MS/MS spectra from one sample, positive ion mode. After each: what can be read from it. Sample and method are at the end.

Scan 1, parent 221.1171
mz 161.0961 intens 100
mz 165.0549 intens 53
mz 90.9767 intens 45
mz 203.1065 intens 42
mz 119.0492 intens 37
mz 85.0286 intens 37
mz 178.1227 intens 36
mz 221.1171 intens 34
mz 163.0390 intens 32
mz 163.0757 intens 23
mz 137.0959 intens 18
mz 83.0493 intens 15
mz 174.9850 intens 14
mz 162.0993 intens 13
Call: Small ions: 137.0959 C9H13O+, 85.0286 C4H5O2+, 83.0493 C5H7O+. Retention 6.6 min.

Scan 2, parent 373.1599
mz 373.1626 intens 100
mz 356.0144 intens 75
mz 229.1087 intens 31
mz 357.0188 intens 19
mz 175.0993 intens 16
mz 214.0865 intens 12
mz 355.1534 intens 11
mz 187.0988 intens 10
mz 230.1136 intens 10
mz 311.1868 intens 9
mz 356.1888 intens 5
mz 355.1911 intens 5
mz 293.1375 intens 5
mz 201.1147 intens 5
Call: No annotation. Retention 6.4 min.

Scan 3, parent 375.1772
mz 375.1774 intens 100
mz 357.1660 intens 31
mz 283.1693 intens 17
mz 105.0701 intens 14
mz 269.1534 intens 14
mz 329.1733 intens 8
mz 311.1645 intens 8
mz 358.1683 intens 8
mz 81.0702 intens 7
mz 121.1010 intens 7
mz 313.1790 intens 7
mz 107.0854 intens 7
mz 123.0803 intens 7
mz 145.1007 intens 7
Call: Small ions: 145.1007 C11H13+, 123.0803 C8H11O+, 121.1010 C9H13+, 107.0854 C8H11+, 105.0701 C8H9+, 81.0702 C6H9+. Retention 6.7 min.

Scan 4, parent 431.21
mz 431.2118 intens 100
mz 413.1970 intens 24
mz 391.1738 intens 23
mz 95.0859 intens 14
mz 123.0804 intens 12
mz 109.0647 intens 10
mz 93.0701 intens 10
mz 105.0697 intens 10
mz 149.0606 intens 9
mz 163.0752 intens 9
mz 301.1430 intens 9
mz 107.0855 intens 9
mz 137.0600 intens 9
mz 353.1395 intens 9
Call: Small ions: 137.0600 C8H9O2+, 123.0804 C8H11O+, 109.0647 C7H9O+, 107.0855 C8H11+, 105.0697 C8H9+, 95.0859 C7H11+, 93.0701 C7H9+. Retention 6.7 min.

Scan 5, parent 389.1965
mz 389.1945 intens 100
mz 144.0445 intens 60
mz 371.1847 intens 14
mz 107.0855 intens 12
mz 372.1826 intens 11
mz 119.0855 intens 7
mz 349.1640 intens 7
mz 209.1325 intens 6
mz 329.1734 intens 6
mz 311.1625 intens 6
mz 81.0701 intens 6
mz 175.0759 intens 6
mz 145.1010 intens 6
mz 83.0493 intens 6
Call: Small ions: 145.1010 C11H13+, 119.0855 C9H11+, 107.0855 C8H11+, 83.0493 C5H7O+, 81.0701 C6H9+. Retention 6.8 min.

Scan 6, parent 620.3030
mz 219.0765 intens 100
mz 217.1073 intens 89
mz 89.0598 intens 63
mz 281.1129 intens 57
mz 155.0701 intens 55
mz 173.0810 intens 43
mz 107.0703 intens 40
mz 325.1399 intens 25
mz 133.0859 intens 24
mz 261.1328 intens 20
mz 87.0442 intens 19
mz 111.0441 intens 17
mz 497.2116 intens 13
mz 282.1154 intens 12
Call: Small ions: 173.0810 C8H13O4+, 155.0701 C8H11O3+, 133.0859 C6H13O3+, 111.0441 C6H7O2+, 107.0703 C4H11O3+, 89.0598 C4H9O2+, 87.0442 C4H7O2+. Often a marker: 133.0859 (polyethylene glycol unit), 89.0598 (polyethylene glycol unit); isomers are possible. Retention 6.5 min.

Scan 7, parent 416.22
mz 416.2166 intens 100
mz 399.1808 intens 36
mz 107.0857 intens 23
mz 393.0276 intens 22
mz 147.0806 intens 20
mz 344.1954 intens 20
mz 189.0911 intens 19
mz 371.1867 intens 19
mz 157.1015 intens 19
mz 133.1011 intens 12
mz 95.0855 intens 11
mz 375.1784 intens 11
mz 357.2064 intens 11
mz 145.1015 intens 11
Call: Small ions: 157.1015 C12H13+, 145.1015 C11H13+, 133.1011 C10H13+, 107.0857 C8H11+, 95.0855 C7H11+. Retention 6.4 min.

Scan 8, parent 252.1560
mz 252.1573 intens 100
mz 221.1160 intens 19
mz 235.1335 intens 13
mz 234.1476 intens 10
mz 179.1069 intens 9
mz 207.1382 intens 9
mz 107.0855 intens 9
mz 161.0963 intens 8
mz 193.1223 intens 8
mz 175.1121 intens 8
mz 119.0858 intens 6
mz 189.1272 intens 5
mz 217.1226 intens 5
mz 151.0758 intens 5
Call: No confident match or formula. Retention 6.6 min.

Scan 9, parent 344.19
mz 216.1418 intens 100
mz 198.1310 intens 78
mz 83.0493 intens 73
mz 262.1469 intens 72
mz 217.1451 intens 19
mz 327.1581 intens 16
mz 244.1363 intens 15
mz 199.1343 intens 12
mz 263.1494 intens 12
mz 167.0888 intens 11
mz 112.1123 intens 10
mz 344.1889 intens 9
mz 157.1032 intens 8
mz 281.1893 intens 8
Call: Small ions: 112.1123 C7H14N+, 83.0493 C5H7O+. Retention 6.7 min.

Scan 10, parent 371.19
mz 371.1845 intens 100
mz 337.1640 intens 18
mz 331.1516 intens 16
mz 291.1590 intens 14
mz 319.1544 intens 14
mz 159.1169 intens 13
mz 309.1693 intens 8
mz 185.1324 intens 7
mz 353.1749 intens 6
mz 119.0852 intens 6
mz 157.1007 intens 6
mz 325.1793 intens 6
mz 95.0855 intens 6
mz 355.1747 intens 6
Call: Small ions: 159.1169 C12H15+, 157.1007 C12H13+, 119.0852 C9H11+, 95.0855 C7H11+. Retention 6.8 min.

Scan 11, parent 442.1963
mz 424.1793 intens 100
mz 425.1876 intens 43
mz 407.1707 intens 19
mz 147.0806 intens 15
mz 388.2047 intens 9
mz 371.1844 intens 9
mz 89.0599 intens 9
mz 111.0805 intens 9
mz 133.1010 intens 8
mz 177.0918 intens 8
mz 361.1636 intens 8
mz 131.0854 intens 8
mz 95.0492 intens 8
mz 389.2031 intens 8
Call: Small ions: 133.1010 C10H13+, 131.0854 C10H11+, 111.0805 C7H11O+, 95.0492 C6H7O+, 89.0599 C4H9O2+. Retention 6.5 min.

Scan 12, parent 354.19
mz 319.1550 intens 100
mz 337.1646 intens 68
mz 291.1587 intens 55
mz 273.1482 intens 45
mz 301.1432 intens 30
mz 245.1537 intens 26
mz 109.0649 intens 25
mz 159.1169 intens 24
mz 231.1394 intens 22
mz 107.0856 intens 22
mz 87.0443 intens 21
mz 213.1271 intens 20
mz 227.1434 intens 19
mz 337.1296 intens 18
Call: Small ions: 159.1169 C12H15+, 109.0649 C7H9O+, 107.0856 C8H11+, 87.0443 C4H7O2+. Retention 6.6 min.

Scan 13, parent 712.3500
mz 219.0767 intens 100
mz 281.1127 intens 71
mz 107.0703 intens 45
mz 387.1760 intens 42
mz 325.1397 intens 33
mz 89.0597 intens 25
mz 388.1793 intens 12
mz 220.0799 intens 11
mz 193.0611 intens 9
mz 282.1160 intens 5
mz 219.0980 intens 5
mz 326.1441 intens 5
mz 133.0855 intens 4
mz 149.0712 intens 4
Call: Small ions: 107.0703 C4H11O3+, 89.0597 C4H9O2+. Often a marker: 89.0597 (polyethylene glycol unit); isomers are possible. Retention 6.7 min.

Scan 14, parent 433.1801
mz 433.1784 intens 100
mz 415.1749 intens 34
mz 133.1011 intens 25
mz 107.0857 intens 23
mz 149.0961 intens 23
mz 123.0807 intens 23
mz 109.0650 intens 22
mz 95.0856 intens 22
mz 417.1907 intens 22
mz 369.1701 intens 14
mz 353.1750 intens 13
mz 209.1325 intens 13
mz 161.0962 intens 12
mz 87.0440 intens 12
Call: Small ions: 149.0961 C10H13O+, 133.1011 C10H13+, 123.0807 C8H11O+, 109.0650 C7H9O+, 107.0857 C8H11+, 95.0856 C7H11+, 87.0440 C4H7O2+. Retention 6.4 min.

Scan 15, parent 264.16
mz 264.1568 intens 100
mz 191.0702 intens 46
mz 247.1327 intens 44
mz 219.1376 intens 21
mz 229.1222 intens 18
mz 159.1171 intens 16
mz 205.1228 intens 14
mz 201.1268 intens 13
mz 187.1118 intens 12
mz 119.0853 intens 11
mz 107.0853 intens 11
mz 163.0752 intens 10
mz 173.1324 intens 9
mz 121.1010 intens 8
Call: Small ions: 173.1324 C13H17+, 159.1171 C12H15+, 121.1010 C9H13+, 119.0853 C9H11+, 107.0853 C8H11+. Retention 6.5 min.

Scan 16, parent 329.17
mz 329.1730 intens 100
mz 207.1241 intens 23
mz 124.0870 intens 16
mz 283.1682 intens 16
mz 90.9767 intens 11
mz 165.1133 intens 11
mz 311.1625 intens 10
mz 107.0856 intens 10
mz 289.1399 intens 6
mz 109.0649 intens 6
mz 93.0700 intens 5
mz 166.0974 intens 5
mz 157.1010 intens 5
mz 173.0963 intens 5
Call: Small ions: 166.0974 C8H12N3O+, 124.0870 C6H10N3+, 109.0649 C7H9O+, 107.0856 C8H11+, 93.0700 C7H9+. Retention 6.7 min.

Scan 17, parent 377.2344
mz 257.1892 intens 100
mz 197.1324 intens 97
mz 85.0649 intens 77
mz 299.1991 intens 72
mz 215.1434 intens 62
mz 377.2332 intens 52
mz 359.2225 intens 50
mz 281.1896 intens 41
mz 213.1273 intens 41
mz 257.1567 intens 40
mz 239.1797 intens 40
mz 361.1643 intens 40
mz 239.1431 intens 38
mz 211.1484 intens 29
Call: Small ions: 85.0649 C5H9O+. Retention 6.5 min.

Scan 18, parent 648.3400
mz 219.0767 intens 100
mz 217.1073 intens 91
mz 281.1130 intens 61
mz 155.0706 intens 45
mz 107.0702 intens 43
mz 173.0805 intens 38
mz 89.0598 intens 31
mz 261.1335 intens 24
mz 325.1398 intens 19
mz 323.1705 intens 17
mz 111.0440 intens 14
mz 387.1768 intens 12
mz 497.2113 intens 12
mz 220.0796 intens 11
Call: Small ions: 155.0706 C8H11O3+, 111.0440 C6H7O2+, 107.0702 C4H11O3+, 89.0598 C4H9O2+. Often a marker: 89.0598 (polyethylene glycol unit); isomers are possible. Retention 6.5 min.

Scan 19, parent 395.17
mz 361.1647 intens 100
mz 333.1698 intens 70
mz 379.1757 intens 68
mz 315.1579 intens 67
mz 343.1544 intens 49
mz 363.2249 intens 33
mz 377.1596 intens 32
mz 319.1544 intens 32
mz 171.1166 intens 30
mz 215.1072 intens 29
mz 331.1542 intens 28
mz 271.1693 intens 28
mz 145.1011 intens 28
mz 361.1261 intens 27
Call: Small ions: 171.1166 C13H15+, 145.1011 C11H13+. Retention 6.3 min.

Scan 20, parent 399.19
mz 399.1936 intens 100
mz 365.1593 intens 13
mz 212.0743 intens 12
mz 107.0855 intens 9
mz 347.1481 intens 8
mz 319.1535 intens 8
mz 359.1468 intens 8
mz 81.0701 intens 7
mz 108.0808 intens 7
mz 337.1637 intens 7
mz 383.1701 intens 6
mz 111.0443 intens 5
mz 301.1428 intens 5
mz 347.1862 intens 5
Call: Small ions: 111.0443 C6H7O2+, 108.0808 C7H10N+, 107.0855 C8H11+, 81.0701 C6H9+. Retention 6.4 min.

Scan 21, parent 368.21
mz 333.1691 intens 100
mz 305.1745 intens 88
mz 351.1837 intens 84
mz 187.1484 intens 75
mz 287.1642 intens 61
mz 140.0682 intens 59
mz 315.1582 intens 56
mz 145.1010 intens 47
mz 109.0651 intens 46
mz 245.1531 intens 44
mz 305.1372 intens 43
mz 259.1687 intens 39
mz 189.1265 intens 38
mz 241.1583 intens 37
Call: Small ions: 145.1010 C11H13+, 109.0651 C7H9O+. Retention 6.7 min.

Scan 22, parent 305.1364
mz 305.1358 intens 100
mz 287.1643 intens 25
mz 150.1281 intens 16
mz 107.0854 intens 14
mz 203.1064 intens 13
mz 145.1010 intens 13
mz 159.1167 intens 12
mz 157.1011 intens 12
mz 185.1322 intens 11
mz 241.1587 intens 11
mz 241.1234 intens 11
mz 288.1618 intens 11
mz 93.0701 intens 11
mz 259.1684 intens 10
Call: Small ions: 159.1167 C12H15+, 157.1011 C12H13+, 150.1281 C10H16N+, 145.1010 C11H13+, 107.0854 C8H11+, 93.0701 C7H9+. Retention 6.5 min.

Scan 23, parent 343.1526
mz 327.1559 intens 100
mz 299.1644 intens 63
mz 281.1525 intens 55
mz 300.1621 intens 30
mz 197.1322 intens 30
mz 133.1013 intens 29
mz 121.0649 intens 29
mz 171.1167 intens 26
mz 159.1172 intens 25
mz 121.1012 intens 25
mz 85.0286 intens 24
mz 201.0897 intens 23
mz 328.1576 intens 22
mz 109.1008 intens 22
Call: Small ions: 171.1167 C13H15+, 159.1172 C12H15+, 133.1013 C10H13+, 121.1012 C9H13+, 121.0649 C8H9O+, 109.1008 C8H13+, 85.0286 C4H5O2+. Retention 6.9 min.

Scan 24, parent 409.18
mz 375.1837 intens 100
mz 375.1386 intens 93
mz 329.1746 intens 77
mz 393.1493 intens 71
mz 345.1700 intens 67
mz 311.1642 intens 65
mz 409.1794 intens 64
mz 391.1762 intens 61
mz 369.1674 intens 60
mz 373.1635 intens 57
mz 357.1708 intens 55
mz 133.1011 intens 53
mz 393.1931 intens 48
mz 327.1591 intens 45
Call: Small ions: 133.1011 C10H13+. Retention 6.4 min.

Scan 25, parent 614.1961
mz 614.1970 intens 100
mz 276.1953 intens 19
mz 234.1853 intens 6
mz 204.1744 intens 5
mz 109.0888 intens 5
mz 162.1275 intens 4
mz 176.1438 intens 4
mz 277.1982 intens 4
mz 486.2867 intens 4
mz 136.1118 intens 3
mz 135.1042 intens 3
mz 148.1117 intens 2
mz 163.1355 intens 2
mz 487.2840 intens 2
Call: Small ions: 162.1275 C11H16N+, 148.1117 C10H14N+, 136.1118 C9H14N+. Retention 6.8 min.

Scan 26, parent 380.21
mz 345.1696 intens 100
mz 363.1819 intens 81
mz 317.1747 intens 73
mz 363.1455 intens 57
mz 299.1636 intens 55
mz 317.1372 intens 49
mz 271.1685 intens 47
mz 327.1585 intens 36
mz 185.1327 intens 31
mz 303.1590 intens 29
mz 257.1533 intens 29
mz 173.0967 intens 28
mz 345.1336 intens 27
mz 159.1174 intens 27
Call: Small ions: 159.1174 C12H15+. Retention 6.5 min.

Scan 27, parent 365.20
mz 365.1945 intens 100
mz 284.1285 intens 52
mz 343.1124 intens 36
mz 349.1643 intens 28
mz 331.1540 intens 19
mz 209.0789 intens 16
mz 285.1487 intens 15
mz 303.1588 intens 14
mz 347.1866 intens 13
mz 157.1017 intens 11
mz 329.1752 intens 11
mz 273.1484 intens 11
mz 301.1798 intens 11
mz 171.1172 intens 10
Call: Likely calcium adduct ion: CaC16H36NO3Cl+. Retention 6.7 min.

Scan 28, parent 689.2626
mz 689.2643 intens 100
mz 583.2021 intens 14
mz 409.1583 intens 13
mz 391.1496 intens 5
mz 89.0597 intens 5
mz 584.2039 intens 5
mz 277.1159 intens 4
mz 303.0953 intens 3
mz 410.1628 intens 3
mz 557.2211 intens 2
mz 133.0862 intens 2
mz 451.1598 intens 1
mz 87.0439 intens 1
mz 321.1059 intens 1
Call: Small ions: 133.0862 C6H13O3+, 89.0597 C4H9O2+, 87.0439 C4H7O2+. Often a marker: 89.0597 (polyethylene glycol unit); isomers are possible. Retention 6.7 min.

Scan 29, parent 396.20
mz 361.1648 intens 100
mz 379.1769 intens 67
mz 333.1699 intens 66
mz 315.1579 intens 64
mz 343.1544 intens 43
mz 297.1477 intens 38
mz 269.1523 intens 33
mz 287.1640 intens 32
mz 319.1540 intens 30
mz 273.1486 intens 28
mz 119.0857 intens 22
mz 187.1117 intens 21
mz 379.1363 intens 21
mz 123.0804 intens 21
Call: Small ions: 123.0804 C8H11O+, 119.0857 C9H11+. Retention 6.3 min.

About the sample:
Source given for the study: environmental samples
Mass spectrometer: Q Exactive
Preparation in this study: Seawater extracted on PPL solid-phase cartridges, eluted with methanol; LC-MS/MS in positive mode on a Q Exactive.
This injection: material: seawater dissolved organic matter; extract: PPL solid-phase extraction; method: positive mode
Data set: Marine DOM Hawaii K-Bay Survey
